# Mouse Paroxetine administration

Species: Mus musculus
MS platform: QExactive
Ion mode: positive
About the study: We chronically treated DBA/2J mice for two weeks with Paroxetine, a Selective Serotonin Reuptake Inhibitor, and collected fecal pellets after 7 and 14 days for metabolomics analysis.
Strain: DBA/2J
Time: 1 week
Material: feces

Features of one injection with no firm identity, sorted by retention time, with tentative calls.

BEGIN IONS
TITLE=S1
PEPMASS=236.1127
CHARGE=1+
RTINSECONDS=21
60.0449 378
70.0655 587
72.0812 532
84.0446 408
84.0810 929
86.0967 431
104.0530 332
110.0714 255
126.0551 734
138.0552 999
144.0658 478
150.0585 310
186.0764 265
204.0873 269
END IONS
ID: Tentatively Methyl 2-acetamido-2-deoxy-glucopyranoside, COC1OC(CO)C(O)C(O)C1NC(C)=O or a related isomer (C9H17NO6, [M+H]+). Likely class: Organooxygen compounds. (p = 0.67).
Assigned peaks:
- 204.0873 = C8H14NO5+ loss of CH4O
- 186.0764 = C8H12NO4+ loss of CH6O2
- 144.0658 = C6H10NO3+ loss of C3H8O3
- 138.0552 = C7H8NO2+ loss of C2H10O4
- 126.0551 = C6H8NO2+ loss of C3H10O4
- 86.0967 = C5H12N+ loss of C4H6O6
- 84.0810 = C5H10N+ loss of C4H8O6
- 84.0446 = C4H6NO+ loss of C5H12O5
- 72.0812 = C4H10N+ loss of C5H8O6
- 70.0655 = C4H8N+ loss of C5H10O6
- 60.0449 = C2H6NO+ loss of C7H12O5
Chance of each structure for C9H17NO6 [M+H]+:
- 0.20 Methyl 2-acetamido-2-deoxy-glucopyranoside, COC1OC(CO)C(O)C(O)C1NC(C)=O
- 0.03 COC1C(O)C(CO)OC(O)C1NC(C)=O
- 0.77 none of these

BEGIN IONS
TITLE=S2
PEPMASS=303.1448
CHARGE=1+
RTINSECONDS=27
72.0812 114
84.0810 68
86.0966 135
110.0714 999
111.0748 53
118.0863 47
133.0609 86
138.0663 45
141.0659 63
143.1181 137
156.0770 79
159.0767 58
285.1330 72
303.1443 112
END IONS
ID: Tentatively Histidinyl-Phenylalanine, NC(Cc1cnc[nH]1)C(=O)NC(Cc1ccccc1)C(=O)O or a related isomer (C15H18N4O3, [M+H]+). Likely class: Carboxylic acids and derivatives. (p = 0.52).
Assigned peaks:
- 303.1443 = C15H19N4O3+ (precursor)
- 159.0767 = C6H11N2O3+ loss of C9H8N2
- 156.0770 = C6H10N3O2+ loss of C9H9NO
- 143.1181 = C7H15N2O+ loss of C8H4N2O2
- 141.0659 = C6H9N2O2+ loss of C9H10N2O
- 138.0663 = C6H8N3O+ loss of C9H11NO2
- 133.0609 = C4H9N2O3+ loss of C11H10N2
- 118.0863 = C5H12NO2+ loss of C10H7N3O
- 110.0714 = C5H8N3+ loss of C10H11NO3
- 86.0966 = C5H12N+
- 84.0810 = C5H10N+
- 72.0812 = C4H10N+
Chance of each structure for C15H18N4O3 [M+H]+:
- 0.34 Histidinyl-Phenylalanine, NC(Cc1cnc[nH]1)C(=O)NC(Cc1ccccc1)C(=O)O
- 0.05 Phe-his, NC(Cc1ccccc1)C(=O)NC(Cc1cnc[nH]1)C(=O)O
- 0.61 none of these

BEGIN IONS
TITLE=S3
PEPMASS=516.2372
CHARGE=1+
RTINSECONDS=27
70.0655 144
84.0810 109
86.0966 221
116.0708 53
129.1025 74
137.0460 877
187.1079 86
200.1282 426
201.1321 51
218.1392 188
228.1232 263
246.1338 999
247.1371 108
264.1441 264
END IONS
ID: By mass alone: 116.0708 C5H10NO2+, 86.0966 C5H12N+, 84.0810 C5H10N+, 70.0655 C4H8N+. Commonly read as 86.0966 (leucine or isoleucine immonium), though other structures fit.

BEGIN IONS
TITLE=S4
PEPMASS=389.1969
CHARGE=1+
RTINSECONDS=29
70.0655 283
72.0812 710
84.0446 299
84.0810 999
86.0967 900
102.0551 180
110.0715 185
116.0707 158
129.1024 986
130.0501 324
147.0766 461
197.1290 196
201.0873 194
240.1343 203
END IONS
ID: By mass alone: 147.0766 C5H11N2O3+, 130.0501 C5H8NO3+, 116.0707 C5H10NO2+, 102.0551 C4H8NO2+, 86.0967 C5H12N+, 84.0810 C5H10N+, 84.0446 C4H6NO+, 72.0812 C4H10N+, 70.0655 C4H8N+. Commonly read as 86.0967 (leucine or isoleucine immonium), 84.0810 (lysine or pipecolate immonium), 84.0446 (glutamate or glutamine fragment), though other structures fit.

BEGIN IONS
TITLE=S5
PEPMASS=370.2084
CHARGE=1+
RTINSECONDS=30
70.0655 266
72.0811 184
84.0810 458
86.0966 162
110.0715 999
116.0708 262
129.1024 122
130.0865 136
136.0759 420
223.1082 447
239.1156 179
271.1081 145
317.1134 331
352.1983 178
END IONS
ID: Tentatively CCC(C)C(NC(=O)C(N)Cc1cnc[nH]1)C(=O)NC(C(=O)O)C(C)O or a related isomer (C16H27N5O5, [M+H]+). Likely class: Polypeptides. (p = 0.51).
Assigned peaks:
- 352.1983 = C16H26N5O4+ loss of H2O
- 223.1082 = C11H15N2O3+ loss of C5H13N3O2
- 136.0759 = C8H10NO+
- 130.0865 = C6H12NO2+
- 116.0708 = C5H10NO2+
- 110.0715 = C5H8N3+
- 86.0966 = C5H12N+
- 84.0810 = C5H10N+
- 72.0811 = C4H10N+
- 70.0655 = C4H8N+

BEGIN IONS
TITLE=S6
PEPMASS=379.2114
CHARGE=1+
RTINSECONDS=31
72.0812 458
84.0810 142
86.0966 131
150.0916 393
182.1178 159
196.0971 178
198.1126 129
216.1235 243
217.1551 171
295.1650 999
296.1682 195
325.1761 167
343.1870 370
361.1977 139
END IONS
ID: By mass alone: 86.0966 C5H12N+, 84.0810 C5H10N+, 72.0812 C4H10N+.

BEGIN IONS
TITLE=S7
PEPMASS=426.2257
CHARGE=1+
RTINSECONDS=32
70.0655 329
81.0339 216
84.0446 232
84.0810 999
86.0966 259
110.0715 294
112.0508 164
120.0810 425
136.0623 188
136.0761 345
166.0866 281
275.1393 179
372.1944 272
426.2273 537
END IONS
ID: Losses from the precursor: 3 H2O to 372.1944. By mass alone: 136.0761 C8H10NO+, 86.0966 C5H12N+, 84.0810 C5H10N+, 84.0446 C4H6NO+, 81.0339 C5H5O+, 70.0655 C4H8N+. Commonly read as 136.0761 (tyrosine immonium), 86.0966 (leucine or isoleucine immonium), 84.0810 (lysine or pipecolate immonium), though other structures fit.

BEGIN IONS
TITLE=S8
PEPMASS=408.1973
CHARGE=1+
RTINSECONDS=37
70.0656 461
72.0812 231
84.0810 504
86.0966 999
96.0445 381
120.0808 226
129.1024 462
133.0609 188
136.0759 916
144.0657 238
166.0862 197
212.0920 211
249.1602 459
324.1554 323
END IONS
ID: Tentative composition C16H30N3O9+. (p = 0.74).
Assigned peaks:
- 324.1554 = C15H22N3O5+ loss of CH8O4
- 249.1602 = C14H21N2O2+ loss of C2H9NO7
- 212.0920 = C10H14NO4+ loss of C6H16N2O5
- 166.0862 = C9H12NO2+
- 144.0657 = C6H10NO3+
- 136.0759 = C8H10NO+
- 133.0609 = C4H9N2O3+
- 96.0445 = C5H6NO+
- 86.0966 = C5H12N+
- 84.0810 = C5H10N+
- 72.0812 = C4H10N+
- 70.0656 = C4H8N+

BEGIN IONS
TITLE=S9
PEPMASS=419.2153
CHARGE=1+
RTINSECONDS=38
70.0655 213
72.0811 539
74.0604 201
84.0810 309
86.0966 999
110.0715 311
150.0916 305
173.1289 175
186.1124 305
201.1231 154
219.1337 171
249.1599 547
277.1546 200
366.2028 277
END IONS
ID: Ion C17H31N4O8+, likely [M+H]+ of C17H30N4O8; structure open. This scan alone may not settle the call. (p = 0.82).
Assigned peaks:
- 277.1546 = C15H21N2O3+ loss of C2H10N2O5
- 249.1599 = C14H21N2O2+ loss of C3H10N2O6
- 219.1337 = C9H19N2O4+
- 201.1231 = C9H17N2O3+
- 186.1124 = C9H16NO3+
- 173.1289 = C8H17N2O2+
- 150.0916 = C9H12NO+
- 110.0715 = C5H8N3+
- 86.0966 = C5H12N+
- 84.0810 = C5H10N+
- 74.0604 = C3H8NO+
- 72.0811 = C4H10N+
- 70.0655 = C4H8N+

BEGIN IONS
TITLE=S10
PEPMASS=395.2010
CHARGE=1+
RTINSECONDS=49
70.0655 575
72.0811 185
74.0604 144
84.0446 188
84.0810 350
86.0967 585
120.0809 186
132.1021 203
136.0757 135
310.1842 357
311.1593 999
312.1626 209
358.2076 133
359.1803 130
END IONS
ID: Ion C16H31N2O9+, likely [M+H]+ of C16H30N2O9; structure open. (p = 0.71).
Assigned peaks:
- 359.1803 = C16H27N2O7+ loss of 2 H2O
- 311.1593 = C15H23N2O5+ loss of CH8O4
- 136.0757 = C8H10NO+
- 132.1021 = C6H14NO2+
- 86.0967 = C5H12N+
- 84.0810 = C5H10N+
- 84.0446 = C4H6NO+
- 74.0604 = C3H8NO+
- 72.0811 = C4H10N+
- 70.0655 = C4H8N+

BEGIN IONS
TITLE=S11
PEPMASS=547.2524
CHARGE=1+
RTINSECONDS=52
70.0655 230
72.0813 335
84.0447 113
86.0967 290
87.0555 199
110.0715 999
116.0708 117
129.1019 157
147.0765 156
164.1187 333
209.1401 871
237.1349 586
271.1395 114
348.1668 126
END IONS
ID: Ion C25H35N6O8+, likely [M+H]+ of C25H34N6O8; structure open. Likely class: Polypeptides. (p = 0.86).
Assigned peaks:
- 209.1401 = C10H17N4O+
- 164.1187 = C9H14N3+
- 147.0765 = C5H11N2O3+
- 116.0708 = C5H10NO2+
- 110.0715 = C5H8N3+
- 87.0555 = C3H7N2O+
- 86.0967 = C5H12N+
- 84.0447 = C4H6NO+
- 72.0813 = C4H10N+
- 70.0655 = C4H8N+
Chance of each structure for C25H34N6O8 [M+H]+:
- 0.15 CC(C)C(NC(=O)C(N)Cc1cnc[nH]1)C(=O)NC(CCC(=O)O)C(=O)NC(Cc1ccc(O)cc1)C(=O)O (in silico)
- 0.03 CC(C)C(NC(=O)C(N)Cc1cnc[nH]1)C(=O)NC(Cc1ccc(O)cc1)C(=O)NC(CCC(=O)O)C(=O)O (in silico)
- 0.82 none of these

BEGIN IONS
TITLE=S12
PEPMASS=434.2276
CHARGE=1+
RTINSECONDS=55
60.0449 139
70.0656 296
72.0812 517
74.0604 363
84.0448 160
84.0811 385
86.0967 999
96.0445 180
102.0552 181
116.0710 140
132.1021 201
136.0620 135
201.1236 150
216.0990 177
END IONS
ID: Candidate ion formulas, none certain: C22H32N3O6+ 0.12. By mass alone: 116.0710 C5H10NO2+, 102.0552 C4H8NO2+, 86.0967 C5H12N+, 84.0811 C5H10N+, 84.0448 C4H6NO+, 74.0604 C3H8NO+, 72.0812 C4H10N+, 70.0656 C4H8N+, 60.0449 C2H6NO+. Commonly read as 86.0967 (leucine or isoleucine immonium), 84.0811 (lysine or pipecolate immonium), 84.0448 (glutamate or glutamine fragment), though other structures fit.

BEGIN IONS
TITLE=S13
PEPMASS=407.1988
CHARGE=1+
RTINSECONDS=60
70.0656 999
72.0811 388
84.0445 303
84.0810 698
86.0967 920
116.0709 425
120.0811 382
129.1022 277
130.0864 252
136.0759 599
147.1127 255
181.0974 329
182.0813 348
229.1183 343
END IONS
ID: By mass alone: 147.1127 C6H15N2O2+, 116.0709 C5H10NO2+, 86.0967 C5H12N+, 84.0810 C5H10N+, 84.0445 C4H6NO+, 72.0811 C4H10N+, 70.0656 C4H8N+. Commonly read as 86.0967 (leucine or isoleucine immonium), 84.0810 (lysine or pipecolate immonium), 84.0445 (glutamate or glutamine fragment), though other structures fit.

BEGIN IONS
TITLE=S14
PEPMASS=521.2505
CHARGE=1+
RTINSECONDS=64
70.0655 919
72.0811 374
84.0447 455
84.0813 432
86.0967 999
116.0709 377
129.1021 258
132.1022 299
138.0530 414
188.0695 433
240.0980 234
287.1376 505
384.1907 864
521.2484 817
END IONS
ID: Ion C25H34N6NaO5+, likely [M+Na]+ of C25H34N6O5; structure open. Another ion of the same compound would help confirm this. (p = 0.76).
Assigned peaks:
- 521.2484 = C25H34N6NaO5+ (precursor)
- 287.1376 = C14H20N2NaO3+
- 240.0980 = C10H14N3O4+
- 138.0530 = C5H9NNaO2+
- 132.1022 = C6H14NO2+
- 116.0709 = C5H10NO2+
- 86.0967 = C5H12N+
- 84.0813 = C5H10N+
- 84.0447 = C4H6NO+
- 72.0811 = C4H10N+
- 70.0655 = C4H8N+

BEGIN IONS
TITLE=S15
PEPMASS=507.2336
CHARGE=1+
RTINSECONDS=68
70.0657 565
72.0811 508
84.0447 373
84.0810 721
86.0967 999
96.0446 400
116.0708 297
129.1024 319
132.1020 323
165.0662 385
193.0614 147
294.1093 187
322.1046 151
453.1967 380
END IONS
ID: Candidate ion formulas, none certain: C25H35N2O9+ 0.23. By mass alone: 116.0708 C5H10NO2+, 96.0446 C5H6NO+, 86.0967 C5H12N+, 84.0810 C5H10N+, 84.0447 C4H6NO+, 72.0811 C4H10N+, 70.0657 C4H8N+. Commonly read as 86.0967 (leucine or isoleucine immonium), 84.0810 (lysine or pipecolate immonium), 84.0447 (glutamate or glutamine fragment), though other structures fit.

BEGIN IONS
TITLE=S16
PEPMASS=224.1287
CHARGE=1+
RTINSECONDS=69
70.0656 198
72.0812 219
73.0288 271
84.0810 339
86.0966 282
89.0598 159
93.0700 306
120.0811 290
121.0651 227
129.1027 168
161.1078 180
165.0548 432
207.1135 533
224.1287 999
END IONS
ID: Ion formula C12H18NO3+; adduct and structure open. This scan alone may not settle the call. (p = 0.93).
Assigned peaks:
- 224.1287 = C12H18NO3+ (precursor)
- 165.0548 = C9H9O3+ loss of C3H9N
- 121.0651 = C8H9O+ loss of C4H9NO2
- 93.0700 = C7H9+ loss of C5H9NO3
- 86.0966 = C5H12N+ loss of C7H6O3
- 84.0810 = C5H10N+ loss of C7H8O3
- 73.0288 = C3H5O2+ loss of C9H13NO
- 72.0812 = C4H10N+ loss of C8H8O3
- 70.0656 = C4H8N+ loss of C8H10O3

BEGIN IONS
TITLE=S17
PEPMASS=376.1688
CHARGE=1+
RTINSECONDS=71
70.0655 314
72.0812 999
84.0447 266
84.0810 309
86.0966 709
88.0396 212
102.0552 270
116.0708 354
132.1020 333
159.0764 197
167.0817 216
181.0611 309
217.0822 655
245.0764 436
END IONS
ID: Ion C15H26N3O8+, likely [M+H]+ of C15H25N3O8; structure open. (p = 0.88).
Assigned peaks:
- 245.0764 = C9H13N2O6+ loss of C6H13NO2
- 217.0822 = C8H13N2O5+ loss of C7H13NO3
- 181.0611 = C8H9N2O3+ loss of C7H17NO5
- 167.0817 = C8H11N2O2+
- 159.0764 = C6H11N2O3+
- 132.1020 = C6H14NO2+
- 116.0708 = C5H10NO2+
- 102.0552 = C4H8NO2+
- 88.0396 = C3H6NO2+
- 86.0966 = C5H12N+
- 84.0810 = C5H10N+
- 84.0447 = C4H6NO+
- 72.0812 = C4H10N+
- 70.0655 = C4H8N+
Chance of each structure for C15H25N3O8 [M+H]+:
- 0.12 Asp-Glu-Ile, CCC(C)C(NC(=O)C(CCC(=O)O)NC(=O)C(N)CC(=O)O)C(=O)O
- 0.10 Asp-Glu-Leu, CC(C)CC(NC(=O)C(CCC(=O)O)NC(=O)C(N)CC(=O)O)C(=O)O
- 0.03 Glu-Asp-Leu, CC(C)CC(NC(=O)C(CC(=O)O)NC(=O)C(N)CCC(=O)O)C(=O)O
- 0.75 none of these

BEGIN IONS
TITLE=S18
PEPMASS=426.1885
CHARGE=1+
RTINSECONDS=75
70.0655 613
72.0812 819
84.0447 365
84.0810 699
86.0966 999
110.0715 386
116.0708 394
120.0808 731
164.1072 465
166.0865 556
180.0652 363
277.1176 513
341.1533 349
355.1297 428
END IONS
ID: Candidate ion formulas, none certain: C19H28N3O8+ 0.18. By mass alone: 116.0708 C5H10NO2+, 86.0966 C5H12N+, 84.0810 C5H10N+, 84.0447 C4H6NO+, 72.0812 C4H10N+, 70.0655 C4H8N+. Commonly read as 86.0966 (leucine or isoleucine immonium), 84.0810 (lysine or pipecolate immonium), 84.0447 (glutamate or glutamine fragment), though other structures fit.

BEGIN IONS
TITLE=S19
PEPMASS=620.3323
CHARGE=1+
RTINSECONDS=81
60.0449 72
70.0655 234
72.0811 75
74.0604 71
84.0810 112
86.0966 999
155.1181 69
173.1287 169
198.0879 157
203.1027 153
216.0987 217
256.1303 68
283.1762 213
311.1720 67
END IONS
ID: By mass alone: 86.0966 C5H12N+, 84.0810 C5H10N+, 74.0604 C3H8NO+, 72.0811 C4H10N+, 70.0655 C4H8N+, 60.0449 C2H6NO+. Commonly read as 86.0966 (leucine or isoleucine immonium), 70.0655 (proline immonium), though other structures fit.

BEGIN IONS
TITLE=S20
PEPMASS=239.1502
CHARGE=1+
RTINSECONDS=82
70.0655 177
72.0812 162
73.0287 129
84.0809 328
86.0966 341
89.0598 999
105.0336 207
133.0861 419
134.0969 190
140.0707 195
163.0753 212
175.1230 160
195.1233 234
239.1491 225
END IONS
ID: By mass alone: 134.0969 C9H12N+, 89.0598 C4H9O2+, 86.0966 C5H12N+, 84.0809 C5H10N+, 72.0812 C4H10N+, 70.0655 C4H8N+. Commonly read as 89.0598 (polyethylene glycol unit), 86.0966 (leucine or isoleucine immonium), 84.0809 (lysine or pipecolate immonium), though other structures fit.

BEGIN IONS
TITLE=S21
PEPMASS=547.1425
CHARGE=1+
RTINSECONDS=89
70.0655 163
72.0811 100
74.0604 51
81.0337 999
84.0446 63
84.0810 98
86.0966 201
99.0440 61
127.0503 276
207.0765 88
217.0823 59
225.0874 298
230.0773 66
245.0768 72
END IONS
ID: By mass alone: 127.0503 C5H7N2O2+, 86.0966 C5H12N+, 84.0810 C5H10N+, 84.0446 C4H6NO+, 81.0337 C5H5O+, 74.0604 C3H8NO+, 72.0811 C4H10N+, 70.0655 C4H8N+. Commonly read as 86.0966 (leucine or isoleucine immonium), 70.0655 (proline immonium), though other structures fit.

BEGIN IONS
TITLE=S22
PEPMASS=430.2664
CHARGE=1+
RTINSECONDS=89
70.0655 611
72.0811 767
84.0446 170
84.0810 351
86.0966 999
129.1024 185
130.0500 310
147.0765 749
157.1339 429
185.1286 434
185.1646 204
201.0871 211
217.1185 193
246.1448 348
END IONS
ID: Ion C19H36N5O6+, likely [M+H]+ of C19H35N5O6; structure open. This scan alone may not settle the call. (p = 0.72).
Assigned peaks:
- 246.1448 = C10H20N3O4+ loss of C9H16N2O2
- 217.1185 = C9H17N2O4+
- 201.0871 = C8H13N2O4+
- 185.1646 = C10H21N2O+
- 185.1286 = C9H17N2O2+
- 157.1339 = C8H17N2O+
- 147.0765 = C5H11N2O3+
- 130.0500 = C5H8NO3+
- 86.0966 = C5H12N+
- 84.0810 = C5H10N+
- 84.0446 = C4H6NO+
- 72.0811 = C4H10N+
- 70.0655 = C4H8N+

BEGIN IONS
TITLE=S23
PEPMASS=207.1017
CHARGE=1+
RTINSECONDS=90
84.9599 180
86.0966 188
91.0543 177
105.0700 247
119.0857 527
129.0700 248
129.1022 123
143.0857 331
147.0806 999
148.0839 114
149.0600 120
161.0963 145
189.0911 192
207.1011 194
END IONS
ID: Losses from the precursor: H2O to 189.0911, CH2O2 to 161.0963, C2H4O2 to 147.0806, CH2O2 + H2O to 143.0857. By mass alone: 143.0857 C11H11+, 129.0700 C10H9+, 119.0857 C9H11+, 105.0700 C8H9+, 91.0543 C7H7+, 86.0966 C5H12N+. Commonly read as 91.0543 (benzyl or tropylium), 86.0966 (leucine or isoleucine immonium), though other structures fit.

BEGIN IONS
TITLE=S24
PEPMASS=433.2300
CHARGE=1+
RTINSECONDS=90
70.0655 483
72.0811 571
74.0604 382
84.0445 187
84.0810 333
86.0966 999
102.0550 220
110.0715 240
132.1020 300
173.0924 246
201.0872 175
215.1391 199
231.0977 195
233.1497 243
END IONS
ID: Ion C18H33N4O8+, likely [M+H]+ of C18H32N4O8; structure open. Likely class: Polypeptides. (p = 0.88).
Assigned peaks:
- 233.1497 = C10H21N2O4+
- 231.0977 = C9H15N2O5+
- 215.1391 = C10H19N2O3+
- 201.0872 = C8H13N2O4+
- 173.0924 = C7H13N2O3+
- 132.1020 = C6H14NO2+
- 110.0715 = C5H8N3+
- 102.0550 = C4H8NO2+
- 86.0966 = C5H12N+
- 84.0810 = C5H10N+
- 84.0445 = C4H6NO+
- 74.0604 = C3H8NO+
- 72.0811 = C4H10N+
- 70.0655 = C4H8N+

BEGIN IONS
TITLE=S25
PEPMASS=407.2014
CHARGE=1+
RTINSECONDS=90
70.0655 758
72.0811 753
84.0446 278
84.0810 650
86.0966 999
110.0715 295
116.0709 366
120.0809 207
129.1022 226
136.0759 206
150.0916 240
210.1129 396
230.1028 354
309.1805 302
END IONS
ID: Candidate ion formulas, none certain: C17H31N2O9+ 0.14. By mass alone: 116.0709 C5H10NO2+, 86.0966 C5H12N+, 84.0810 C5H10N+, 84.0446 C4H6NO+, 72.0811 C4H10N+, 70.0655 C4H8N+. Commonly read as 86.0966 (leucine or isoleucine immonium), 84.0810 (lysine or pipecolate immonium), 84.0446 (glutamate or glutamine fragment), though other structures fit.

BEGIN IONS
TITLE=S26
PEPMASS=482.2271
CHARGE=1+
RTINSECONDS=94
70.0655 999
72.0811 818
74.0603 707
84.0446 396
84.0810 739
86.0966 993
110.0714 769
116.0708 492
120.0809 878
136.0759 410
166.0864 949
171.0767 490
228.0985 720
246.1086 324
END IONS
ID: By mass alone: 116.0708 C5H10NO2+, 86.0966 C5H12N+, 84.0810 C5H10N+, 84.0446 C4H6NO+, 74.0603 C3H8NO+, 72.0811 C4H10N+, 70.0655 C4H8N+. Commonly read as 86.0966 (leucine or isoleucine immonium), 84.0810 (lysine or pipecolate immonium), 84.0446 (glutamate or glutamine fragment), though other structures fit.

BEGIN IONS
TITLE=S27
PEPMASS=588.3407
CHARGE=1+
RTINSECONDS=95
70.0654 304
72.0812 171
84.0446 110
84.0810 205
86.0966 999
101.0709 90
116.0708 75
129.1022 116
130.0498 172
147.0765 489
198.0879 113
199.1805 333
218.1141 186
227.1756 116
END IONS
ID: By mass alone: 147.0765 C5H11N2O3+, 130.0498 C5H8NO3+, 116.0708 C5H10NO2+, 101.0709 C4H9N2O+, 86.0966 C5H12N+, 84.0810 C5H10N+, 84.0446 C4H6NO+, 72.0812 C4H10N+, 70.0654 C4H8N+. Commonly read as 86.0966 (leucine or isoleucine immonium), 84.0810 (lysine or pipecolate immonium), 70.0654 (proline immonium), though other structures fit.

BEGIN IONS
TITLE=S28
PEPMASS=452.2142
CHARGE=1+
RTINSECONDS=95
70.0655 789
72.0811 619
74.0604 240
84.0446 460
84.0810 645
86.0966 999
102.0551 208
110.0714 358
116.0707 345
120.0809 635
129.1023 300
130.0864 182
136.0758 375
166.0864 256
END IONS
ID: By mass alone: 116.0707 C5H10NO2+, 102.0551 C4H8NO2+, 86.0966 C5H12N+, 84.0810 C5H10N+, 84.0446 C4H6NO+, 74.0604 C3H8NO+, 72.0811 C4H10N+, 70.0655 C4H8N+. Commonly read as 86.0966 (leucine or isoleucine immonium), 84.0810 (lysine or pipecolate immonium), 84.0446 (glutamate or glutamine fragment), though other structures fit.

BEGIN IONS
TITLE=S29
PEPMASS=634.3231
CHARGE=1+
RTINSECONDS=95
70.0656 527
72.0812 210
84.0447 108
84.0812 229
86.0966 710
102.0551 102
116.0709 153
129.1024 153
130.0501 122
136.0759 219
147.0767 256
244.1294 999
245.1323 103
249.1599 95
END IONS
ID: By mass alone: 147.0767 C5H11N2O3+, 130.0501 C5H8NO3+, 116.0709 C5H10NO2+, 102.0551 C4H8NO2+, 86.0966 C5H12N+, 84.0812 C5H10N+, 84.0447 C4H6NO+, 72.0812 C4H10N+, 70.0656 C4H8N+. Commonly read as 86.0966 (leucine or isoleucine immonium), 84.0812 (lysine or pipecolate immonium), 70.0656 (proline immonium), though other structures fit.
